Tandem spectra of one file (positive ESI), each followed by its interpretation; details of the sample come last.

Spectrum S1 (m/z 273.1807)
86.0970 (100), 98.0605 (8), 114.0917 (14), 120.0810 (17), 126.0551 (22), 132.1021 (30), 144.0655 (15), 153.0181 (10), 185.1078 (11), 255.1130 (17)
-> C13H25N2O4+; most likely C13H24N2O4 as [M+H]+. No structure assigned. Retention time: 2.8 min.

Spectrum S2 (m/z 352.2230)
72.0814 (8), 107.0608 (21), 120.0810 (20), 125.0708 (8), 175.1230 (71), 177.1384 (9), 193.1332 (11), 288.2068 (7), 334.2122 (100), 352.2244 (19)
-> Precursor loses H2O to 334.2122. C18H30N3O4+; most likely C18H29N3O4 as [M+H]+. No structure assigned. Retention time: 2.4 min.

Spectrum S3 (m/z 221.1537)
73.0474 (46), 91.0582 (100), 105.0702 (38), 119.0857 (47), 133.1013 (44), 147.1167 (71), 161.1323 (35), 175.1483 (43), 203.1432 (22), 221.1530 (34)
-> Precursor loses H2O to 203.1432, CH2O2 to 175.1483, C2H4O2 to 161.1323. Peaks explained: 175.1483 C13H19+, 147.1167 C11H15+, 133.1013 C10H13+, 119.0857 C9H11+. Ion formula C14H21O2+; adduct and structure open. Retention time: 2.9 min.

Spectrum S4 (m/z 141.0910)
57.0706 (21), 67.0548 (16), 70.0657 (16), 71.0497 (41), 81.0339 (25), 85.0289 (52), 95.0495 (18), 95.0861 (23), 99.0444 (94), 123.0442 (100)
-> Precursor loses C3H6 to 99.0444, CH2O2 to 95.0861, C2H6O to 95.0495, C4H8 to 85.0289. By mass alone: 99.0444 C5H7O2+, 95.0861 C7H11+, 95.0495 C6H7O+, 85.0289 C4H5O2+, 81.0339 C5H5O+, 71.0497 C4H7O+, 70.0657 C4H8N+, 67.0548 C5H7+. Possible markers: 70.0657 (proline immonium). No formula scored well. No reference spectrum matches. Retention time: 2.4 min.

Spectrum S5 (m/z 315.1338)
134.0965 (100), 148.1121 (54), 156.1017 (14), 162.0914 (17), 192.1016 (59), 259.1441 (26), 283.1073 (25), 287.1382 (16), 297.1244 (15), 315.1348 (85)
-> Precursor loses H2O to 297.1244, CH4O to 283.1073. Peaks explained: 192.1016 C11H14NO2+, 134.0965 C9H12N+. Best ion formula, uncertain: C17H19N2O4+. Retention time: 2.6 min.

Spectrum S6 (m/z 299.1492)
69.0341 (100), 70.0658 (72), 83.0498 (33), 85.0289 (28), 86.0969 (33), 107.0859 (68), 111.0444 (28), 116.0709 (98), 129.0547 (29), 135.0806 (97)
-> By mass alone: 135.0806 C9H11O+, 129.0547 C6H9O3+, 116.0709 C5H10NO2+, 107.0859 C8H11+, 86.0969 C5H12N+, 85.0289 C4H5O2+, 83.0498 C5H7O+, 69.0341 C4H5O+. Possible markers: 86.0969 (leucine or isoleucine immonium). No formula scored well. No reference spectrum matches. Retention time: 2.5 min.

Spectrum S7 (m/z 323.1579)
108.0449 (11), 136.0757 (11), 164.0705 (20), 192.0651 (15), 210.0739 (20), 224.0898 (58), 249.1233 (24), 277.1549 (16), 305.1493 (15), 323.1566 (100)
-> Main product ions: 249.1233 C13H17N2O3+, 224.0898 C9H15NNaO4+, 164.0705 C9H10NO2+. Best ion formula, uncertain: C14H24N2NaO5+. Retention time: 3.0 min.

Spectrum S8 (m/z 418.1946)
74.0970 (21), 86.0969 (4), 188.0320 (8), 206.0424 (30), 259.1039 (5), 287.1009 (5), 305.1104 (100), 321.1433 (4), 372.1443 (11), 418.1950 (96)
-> C19H29N3NaO6+; most likely C19H29N3O6 as [M+Na]+. No structure assigned. Retention time: 3.1 min.

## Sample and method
Listed for the study as a whole: Botrytis cinerea, Bacillus subtilis
Mass spectrometer: Q Exactive HF
Sample: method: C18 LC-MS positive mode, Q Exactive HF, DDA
Study: Botrytis-Bacillus - Interaction
